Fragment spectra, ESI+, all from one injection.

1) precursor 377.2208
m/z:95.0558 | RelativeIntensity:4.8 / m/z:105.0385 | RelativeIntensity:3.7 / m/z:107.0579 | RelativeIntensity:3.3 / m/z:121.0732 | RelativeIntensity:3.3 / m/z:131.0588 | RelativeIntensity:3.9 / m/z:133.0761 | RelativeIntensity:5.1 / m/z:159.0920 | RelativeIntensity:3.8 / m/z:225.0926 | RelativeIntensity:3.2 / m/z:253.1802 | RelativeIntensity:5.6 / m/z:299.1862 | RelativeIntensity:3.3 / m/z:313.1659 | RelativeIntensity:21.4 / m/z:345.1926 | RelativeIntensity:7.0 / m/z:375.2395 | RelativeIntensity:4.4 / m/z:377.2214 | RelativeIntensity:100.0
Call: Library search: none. Candidate ion formulas, none certain: C17H34N2O5P+ 0.11. Mass differences fit CH4O to 345.1926. Small ions: 159.0920 C10H11N2+, 133.0761 C8H9N2+. tR 5.1 min.

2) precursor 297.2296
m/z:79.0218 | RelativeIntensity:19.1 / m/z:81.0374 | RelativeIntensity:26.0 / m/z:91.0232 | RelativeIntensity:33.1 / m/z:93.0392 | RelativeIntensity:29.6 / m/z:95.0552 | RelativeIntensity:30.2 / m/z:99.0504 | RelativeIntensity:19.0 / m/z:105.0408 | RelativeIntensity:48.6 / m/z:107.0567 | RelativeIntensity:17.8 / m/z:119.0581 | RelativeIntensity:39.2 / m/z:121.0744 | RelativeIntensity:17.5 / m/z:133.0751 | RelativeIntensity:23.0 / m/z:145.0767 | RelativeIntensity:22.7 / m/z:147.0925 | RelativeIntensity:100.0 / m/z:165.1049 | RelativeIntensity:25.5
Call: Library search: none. No formula scored well. tR 5.3 min.

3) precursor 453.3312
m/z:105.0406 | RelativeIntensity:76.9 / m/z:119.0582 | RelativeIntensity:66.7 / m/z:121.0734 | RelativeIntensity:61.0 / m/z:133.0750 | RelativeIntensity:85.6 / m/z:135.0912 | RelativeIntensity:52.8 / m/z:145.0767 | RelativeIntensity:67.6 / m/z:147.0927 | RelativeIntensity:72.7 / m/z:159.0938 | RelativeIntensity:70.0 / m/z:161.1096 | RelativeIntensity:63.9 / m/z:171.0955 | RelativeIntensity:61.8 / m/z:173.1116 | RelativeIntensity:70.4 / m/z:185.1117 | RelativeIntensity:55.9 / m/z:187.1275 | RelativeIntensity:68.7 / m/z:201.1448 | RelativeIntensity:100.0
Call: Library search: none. No formula scored well. Small ions: 135.0912 C8H11N2+. tR 5.3 min.

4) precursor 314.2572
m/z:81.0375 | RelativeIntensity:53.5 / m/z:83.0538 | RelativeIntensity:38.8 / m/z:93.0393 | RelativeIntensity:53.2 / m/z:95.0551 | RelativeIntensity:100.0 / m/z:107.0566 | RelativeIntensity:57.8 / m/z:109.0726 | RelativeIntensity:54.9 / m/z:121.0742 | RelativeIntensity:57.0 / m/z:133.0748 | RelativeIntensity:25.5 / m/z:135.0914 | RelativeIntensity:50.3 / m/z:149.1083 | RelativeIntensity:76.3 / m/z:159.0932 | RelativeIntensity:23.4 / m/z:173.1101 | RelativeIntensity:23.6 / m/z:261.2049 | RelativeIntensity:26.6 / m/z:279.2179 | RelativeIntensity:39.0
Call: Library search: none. No formula scored well. Small ions: 135.0914 C8H11N2+. tR 5.4 min.

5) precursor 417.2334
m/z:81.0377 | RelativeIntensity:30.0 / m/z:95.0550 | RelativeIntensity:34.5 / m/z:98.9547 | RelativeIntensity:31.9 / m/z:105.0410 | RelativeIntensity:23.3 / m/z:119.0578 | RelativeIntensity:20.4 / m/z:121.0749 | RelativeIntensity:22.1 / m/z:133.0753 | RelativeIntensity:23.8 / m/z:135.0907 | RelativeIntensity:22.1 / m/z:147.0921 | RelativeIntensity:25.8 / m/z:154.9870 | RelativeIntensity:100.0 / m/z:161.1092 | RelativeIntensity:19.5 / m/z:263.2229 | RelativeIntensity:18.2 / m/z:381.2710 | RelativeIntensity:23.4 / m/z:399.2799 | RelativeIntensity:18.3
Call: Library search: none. No formula scored well. Small ions: 147.0921 C9H11N2+, 133.0753 C8H9N2+. tR 5.1 min.

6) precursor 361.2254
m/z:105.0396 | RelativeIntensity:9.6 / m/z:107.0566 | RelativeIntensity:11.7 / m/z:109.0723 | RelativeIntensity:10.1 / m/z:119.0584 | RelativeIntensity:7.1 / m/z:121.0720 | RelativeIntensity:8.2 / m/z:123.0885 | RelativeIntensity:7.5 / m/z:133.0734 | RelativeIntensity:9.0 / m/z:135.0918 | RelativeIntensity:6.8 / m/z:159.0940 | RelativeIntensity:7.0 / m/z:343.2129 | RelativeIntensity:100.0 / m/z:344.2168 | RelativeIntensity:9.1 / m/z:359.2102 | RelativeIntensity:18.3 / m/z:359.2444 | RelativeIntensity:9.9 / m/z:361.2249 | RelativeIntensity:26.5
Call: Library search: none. Candidate ion formulas, none certain: C19H29N4O3+ 0.29. Mass differences fit H2O to 343.2129. Small ions: 135.0918 C8H11N2+. tR 5.1 min.

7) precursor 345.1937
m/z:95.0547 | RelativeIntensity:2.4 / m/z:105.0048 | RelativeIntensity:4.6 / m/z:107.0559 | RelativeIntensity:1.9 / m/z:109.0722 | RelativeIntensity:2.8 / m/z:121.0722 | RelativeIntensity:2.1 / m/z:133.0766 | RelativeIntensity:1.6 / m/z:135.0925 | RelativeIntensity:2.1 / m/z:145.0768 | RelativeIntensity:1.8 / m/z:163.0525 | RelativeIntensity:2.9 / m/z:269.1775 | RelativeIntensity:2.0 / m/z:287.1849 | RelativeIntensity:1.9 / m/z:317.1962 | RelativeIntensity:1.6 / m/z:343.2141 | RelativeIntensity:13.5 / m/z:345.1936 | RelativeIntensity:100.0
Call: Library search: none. No formula scored well. tR 5.2 min.

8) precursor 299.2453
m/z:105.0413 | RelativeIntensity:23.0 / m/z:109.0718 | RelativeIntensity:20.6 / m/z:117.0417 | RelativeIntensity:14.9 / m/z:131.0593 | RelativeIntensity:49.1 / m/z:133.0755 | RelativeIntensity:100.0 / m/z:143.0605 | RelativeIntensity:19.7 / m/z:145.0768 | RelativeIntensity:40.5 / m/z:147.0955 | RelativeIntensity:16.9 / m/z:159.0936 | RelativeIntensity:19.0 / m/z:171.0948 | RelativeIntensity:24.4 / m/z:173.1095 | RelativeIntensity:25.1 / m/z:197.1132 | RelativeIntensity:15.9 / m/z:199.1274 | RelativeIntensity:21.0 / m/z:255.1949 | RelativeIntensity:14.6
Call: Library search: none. No formula scored well. tR 5.6 min.

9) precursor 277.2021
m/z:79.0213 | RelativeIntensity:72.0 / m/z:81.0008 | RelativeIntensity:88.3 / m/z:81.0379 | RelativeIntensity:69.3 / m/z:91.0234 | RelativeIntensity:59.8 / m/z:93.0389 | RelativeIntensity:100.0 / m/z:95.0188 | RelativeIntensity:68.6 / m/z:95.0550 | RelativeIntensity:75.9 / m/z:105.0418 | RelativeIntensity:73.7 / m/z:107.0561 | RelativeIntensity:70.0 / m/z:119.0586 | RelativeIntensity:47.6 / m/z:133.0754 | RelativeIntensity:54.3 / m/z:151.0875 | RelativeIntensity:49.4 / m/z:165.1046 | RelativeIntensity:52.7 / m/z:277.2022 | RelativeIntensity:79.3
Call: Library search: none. No formula scored well. Small ions: 133.0754 C8H9N2+. tR 5.2 min.

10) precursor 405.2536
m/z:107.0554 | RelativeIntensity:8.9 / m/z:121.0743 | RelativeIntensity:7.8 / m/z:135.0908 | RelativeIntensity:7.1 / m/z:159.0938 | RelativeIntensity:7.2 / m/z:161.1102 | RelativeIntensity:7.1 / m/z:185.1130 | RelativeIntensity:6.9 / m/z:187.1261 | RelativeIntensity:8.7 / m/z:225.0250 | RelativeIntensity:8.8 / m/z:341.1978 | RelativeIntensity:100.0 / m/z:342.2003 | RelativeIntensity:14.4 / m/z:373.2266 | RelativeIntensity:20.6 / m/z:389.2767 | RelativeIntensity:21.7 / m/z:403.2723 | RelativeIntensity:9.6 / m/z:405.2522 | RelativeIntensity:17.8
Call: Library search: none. No formula scored well. Mass differences fit CH4O to 373.2266. Small ions: 135.0908 C8H11N2+. tR 5.3 min.

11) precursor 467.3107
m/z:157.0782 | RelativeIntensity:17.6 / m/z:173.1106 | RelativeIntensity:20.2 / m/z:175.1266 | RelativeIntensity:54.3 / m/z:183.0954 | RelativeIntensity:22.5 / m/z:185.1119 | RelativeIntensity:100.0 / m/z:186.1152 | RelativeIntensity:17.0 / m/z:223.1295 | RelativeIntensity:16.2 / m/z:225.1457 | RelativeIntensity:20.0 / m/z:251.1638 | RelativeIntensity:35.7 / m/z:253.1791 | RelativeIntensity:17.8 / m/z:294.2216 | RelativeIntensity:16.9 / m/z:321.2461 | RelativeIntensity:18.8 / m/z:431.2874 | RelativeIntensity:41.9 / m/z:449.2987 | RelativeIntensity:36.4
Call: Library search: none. No formula scored well. Mass differences fit H2O to 449.2987, 2 H2O to 431.2874. tR 5.1 min.

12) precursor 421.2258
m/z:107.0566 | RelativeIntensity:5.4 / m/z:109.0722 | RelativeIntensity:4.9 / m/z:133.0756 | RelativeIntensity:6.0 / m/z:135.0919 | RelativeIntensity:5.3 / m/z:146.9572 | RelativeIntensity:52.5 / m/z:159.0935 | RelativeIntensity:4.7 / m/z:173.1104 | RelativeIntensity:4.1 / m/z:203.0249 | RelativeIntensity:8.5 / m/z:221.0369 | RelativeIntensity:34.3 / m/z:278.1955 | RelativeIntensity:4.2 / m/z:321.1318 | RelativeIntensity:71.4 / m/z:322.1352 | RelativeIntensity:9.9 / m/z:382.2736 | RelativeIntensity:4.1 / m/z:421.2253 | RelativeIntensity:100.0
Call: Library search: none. No formula scored well. Small ions: 135.0919 C8H11N2+, 133.0756 C8H9N2+. tR 5.2 min.

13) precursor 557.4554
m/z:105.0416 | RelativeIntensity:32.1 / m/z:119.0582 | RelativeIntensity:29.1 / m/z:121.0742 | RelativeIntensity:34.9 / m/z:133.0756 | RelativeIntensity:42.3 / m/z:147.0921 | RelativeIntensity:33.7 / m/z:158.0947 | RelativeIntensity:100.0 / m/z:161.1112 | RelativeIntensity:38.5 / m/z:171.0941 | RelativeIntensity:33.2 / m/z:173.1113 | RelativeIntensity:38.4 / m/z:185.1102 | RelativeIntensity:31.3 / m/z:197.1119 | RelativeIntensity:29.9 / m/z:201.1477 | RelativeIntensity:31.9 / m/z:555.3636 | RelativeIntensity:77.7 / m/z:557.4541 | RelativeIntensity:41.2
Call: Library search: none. No formula scored well. Small ions: 147.0921 C9H11N2+, 133.0756 C8H9N2+. tR 5.0 min.

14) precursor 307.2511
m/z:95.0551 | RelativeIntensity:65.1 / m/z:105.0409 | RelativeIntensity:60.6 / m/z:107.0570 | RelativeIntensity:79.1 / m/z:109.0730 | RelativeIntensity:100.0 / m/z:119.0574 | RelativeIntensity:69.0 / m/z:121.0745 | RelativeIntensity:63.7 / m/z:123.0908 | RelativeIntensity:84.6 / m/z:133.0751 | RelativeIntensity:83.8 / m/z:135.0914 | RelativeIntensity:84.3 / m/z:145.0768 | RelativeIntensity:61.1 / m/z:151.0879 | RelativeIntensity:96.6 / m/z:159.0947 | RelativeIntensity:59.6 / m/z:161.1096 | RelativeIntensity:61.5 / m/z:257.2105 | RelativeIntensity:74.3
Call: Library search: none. No formula scored well. tR 5.3 min.

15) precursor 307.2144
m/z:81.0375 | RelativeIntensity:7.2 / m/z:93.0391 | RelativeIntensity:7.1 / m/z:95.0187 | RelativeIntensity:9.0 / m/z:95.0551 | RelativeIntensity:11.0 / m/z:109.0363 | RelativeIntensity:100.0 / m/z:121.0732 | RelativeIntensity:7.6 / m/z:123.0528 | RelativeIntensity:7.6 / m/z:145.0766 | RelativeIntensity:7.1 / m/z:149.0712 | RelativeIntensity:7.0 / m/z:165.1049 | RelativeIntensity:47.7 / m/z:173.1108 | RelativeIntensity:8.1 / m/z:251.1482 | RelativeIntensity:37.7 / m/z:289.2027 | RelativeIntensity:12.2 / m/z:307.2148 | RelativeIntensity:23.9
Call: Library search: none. No formula scored well. Mass differences fit H2O to 289.2027. tR 5.6 min.

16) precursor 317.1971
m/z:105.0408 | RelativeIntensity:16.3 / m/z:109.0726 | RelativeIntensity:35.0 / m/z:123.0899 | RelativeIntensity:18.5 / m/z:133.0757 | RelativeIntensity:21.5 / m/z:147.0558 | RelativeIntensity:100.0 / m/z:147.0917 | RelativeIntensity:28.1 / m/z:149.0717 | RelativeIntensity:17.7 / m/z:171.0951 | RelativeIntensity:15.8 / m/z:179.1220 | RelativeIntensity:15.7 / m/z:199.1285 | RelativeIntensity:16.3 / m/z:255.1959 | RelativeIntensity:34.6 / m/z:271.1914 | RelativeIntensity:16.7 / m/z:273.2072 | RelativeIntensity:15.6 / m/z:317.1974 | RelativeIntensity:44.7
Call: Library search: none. No formula scored well. Mass differences fit CO2 to 273.2072, CH2O2 to 271.1914. Small ions: 147.0917 C9H11N2+, 133.0757 C8H9N2+. tR 5.2 min.

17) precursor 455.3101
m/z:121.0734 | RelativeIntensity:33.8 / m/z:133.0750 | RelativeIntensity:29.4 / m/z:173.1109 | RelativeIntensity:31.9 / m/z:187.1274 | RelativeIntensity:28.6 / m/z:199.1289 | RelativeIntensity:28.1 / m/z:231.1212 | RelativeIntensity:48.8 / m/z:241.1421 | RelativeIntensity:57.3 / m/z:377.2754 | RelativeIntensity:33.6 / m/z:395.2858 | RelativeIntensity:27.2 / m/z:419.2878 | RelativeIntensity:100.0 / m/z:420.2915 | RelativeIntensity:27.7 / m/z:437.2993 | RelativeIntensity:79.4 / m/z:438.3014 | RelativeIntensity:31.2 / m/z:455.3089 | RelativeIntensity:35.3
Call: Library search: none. No formula scored well. Mass differences fit H2O to 437.2993, 2 H2O to 419.2878. tR 5.6 min.

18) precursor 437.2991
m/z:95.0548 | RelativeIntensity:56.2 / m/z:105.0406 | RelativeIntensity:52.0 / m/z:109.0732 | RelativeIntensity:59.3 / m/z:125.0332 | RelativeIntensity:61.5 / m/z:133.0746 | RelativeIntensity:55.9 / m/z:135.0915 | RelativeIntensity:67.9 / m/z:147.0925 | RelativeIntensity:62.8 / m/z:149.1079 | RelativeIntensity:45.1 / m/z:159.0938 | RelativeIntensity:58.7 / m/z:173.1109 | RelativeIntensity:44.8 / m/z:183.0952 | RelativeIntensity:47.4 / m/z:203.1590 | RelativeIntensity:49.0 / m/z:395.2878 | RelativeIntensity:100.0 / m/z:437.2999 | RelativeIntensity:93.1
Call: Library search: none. No formula scored well. Mass differences fit C2H2O to 395.2878. Small ions: 135.0915 C8H11N2+. tR 5.6 min.

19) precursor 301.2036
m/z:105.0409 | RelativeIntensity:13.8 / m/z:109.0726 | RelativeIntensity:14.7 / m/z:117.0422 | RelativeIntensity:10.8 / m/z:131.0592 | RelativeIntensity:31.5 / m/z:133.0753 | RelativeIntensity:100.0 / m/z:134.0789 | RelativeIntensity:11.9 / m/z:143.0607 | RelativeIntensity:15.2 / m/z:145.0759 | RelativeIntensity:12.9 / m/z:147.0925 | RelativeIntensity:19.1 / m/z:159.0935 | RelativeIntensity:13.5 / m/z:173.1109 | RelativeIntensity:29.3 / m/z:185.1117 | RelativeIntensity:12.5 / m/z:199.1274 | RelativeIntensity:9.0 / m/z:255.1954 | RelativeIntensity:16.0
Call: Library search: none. No formula scored well. Small ions: 145.0759 C9H9N2+, 143.0607 C9H7N2+. tR 5.5 min.

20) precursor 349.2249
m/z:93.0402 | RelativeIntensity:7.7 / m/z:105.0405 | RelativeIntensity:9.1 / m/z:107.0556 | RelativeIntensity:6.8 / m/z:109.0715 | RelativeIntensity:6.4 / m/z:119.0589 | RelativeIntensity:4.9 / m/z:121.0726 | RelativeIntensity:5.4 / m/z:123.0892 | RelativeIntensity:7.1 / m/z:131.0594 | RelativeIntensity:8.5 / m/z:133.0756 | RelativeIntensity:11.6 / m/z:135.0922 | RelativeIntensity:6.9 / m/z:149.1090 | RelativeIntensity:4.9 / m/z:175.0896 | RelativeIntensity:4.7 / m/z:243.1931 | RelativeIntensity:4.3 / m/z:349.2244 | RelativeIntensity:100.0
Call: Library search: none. No formula scored well. Small ions: 133.0756 C8H9N2+. tR 5.2 min.

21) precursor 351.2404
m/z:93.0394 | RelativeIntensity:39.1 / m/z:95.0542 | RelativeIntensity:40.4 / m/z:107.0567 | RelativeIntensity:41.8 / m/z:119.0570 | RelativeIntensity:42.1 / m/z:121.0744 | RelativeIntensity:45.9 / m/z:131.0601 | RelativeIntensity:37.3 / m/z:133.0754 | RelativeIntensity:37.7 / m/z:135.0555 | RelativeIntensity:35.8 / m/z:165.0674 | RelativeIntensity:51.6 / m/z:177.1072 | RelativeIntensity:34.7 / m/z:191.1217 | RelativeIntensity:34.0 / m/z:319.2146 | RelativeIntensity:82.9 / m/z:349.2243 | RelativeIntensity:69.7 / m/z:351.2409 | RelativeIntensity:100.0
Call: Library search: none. No formula scored well. Mass differences fit CH4O to 319.2146. Small ions: 133.0754 C8H9N2+, 131.0601 C8H7N2+. tR 5.3 min.

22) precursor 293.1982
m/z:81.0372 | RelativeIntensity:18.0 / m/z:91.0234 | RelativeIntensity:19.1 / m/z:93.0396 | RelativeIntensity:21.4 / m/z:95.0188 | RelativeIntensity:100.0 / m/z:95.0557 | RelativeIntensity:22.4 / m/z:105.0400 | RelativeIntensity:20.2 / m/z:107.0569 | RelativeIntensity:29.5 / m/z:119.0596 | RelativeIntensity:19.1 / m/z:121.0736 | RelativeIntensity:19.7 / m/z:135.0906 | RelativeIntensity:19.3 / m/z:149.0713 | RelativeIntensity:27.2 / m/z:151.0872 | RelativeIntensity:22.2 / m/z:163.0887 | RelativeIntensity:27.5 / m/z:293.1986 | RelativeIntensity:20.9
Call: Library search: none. No formula scored well. Small ions: 119.0596 C7H7N2+. tR 5.4 min.

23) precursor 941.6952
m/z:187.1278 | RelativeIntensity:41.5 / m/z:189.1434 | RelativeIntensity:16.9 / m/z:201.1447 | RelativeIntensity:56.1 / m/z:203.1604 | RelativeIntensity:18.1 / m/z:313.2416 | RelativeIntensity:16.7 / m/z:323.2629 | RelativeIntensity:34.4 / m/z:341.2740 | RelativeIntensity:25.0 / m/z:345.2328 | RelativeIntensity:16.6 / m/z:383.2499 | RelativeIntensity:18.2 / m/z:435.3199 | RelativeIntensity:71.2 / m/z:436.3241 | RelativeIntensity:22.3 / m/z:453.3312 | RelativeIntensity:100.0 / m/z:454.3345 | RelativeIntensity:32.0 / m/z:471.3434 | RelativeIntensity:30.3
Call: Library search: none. No formula scored well. tR 5.3 min.

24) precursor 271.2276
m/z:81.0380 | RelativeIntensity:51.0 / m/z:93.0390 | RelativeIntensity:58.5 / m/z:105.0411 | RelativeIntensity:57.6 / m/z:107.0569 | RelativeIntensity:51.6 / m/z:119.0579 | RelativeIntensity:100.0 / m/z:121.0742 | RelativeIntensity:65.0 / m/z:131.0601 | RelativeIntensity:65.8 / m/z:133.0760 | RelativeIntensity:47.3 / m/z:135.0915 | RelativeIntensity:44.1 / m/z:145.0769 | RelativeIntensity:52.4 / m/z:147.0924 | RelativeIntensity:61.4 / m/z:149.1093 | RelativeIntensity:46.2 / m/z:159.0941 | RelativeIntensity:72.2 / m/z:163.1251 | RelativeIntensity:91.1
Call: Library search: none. No formula scored well. tR 5.3 min.

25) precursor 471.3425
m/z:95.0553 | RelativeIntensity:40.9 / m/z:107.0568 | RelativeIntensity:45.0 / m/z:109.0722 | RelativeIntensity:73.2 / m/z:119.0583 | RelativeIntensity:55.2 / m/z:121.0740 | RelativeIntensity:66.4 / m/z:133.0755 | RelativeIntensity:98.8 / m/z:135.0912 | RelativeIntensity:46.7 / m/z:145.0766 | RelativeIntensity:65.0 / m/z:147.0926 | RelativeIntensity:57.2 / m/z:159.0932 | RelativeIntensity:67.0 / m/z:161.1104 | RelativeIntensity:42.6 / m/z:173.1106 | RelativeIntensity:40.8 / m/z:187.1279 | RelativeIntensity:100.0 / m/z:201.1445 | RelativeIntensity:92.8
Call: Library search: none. No formula scored well. Small ions: 135.0912 C8H11N2+, 133.0755 C8H9N2+. tR 5.3 min.

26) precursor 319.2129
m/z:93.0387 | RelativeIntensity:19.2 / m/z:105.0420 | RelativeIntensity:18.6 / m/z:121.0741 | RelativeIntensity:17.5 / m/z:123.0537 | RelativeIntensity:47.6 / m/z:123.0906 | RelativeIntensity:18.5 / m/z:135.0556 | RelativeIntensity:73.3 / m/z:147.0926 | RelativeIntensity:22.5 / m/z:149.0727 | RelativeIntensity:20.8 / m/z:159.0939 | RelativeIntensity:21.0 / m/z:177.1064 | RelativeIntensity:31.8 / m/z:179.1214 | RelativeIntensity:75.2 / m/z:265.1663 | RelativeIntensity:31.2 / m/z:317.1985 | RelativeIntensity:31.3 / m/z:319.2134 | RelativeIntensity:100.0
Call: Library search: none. No formula scored well. tR 5.3 min.

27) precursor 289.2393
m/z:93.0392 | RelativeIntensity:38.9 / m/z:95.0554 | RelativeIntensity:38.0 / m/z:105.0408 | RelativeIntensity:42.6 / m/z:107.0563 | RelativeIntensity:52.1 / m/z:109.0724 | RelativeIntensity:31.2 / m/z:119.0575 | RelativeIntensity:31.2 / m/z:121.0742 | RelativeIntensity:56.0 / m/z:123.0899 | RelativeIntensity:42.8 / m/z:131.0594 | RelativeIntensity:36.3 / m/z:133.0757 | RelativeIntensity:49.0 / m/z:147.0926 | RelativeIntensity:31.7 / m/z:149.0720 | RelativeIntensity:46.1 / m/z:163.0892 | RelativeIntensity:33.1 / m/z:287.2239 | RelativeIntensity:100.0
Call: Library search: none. No formula scored well. Small ions: 133.0757 C8H9N2+. tR 5.3 min.

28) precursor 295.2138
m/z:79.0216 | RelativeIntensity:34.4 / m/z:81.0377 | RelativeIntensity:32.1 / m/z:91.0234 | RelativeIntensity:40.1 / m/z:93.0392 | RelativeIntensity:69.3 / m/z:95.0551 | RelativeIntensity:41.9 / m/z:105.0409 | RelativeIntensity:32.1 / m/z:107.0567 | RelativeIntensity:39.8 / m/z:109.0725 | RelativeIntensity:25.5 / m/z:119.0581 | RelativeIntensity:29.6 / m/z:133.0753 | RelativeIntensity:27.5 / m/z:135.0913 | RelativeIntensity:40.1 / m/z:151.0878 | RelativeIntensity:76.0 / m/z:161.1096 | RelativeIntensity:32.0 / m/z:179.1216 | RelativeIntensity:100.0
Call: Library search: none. No formula scored well. Small ions: 135.0913 C8H11N2+, 133.0753 C8H9N2+. tR 5.1 min.

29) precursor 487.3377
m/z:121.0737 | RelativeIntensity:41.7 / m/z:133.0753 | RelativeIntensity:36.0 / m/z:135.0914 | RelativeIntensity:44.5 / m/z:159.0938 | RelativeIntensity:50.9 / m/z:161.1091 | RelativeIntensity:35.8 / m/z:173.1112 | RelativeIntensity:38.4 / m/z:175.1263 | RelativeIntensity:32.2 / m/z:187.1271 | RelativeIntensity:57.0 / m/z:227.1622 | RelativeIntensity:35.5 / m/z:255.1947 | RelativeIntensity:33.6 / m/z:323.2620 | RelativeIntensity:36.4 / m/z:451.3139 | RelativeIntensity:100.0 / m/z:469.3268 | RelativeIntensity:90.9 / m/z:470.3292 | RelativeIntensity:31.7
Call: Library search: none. No formula scored well. Mass differences fit H2O to 469.3268, 2 H2O to 451.3139. Small ions: 135.0914 C8H11N2+, 133.0753 C8H9N2+. tR 5.5 min.

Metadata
Source: Clitocybe nebularis
Acquired on: impact HD
Study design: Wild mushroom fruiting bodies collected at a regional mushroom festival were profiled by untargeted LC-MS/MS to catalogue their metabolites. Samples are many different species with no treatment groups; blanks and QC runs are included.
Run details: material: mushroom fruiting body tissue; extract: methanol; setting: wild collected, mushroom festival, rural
Dataset: Mount Pisgah Mushrooms 2019 Samples
Accession: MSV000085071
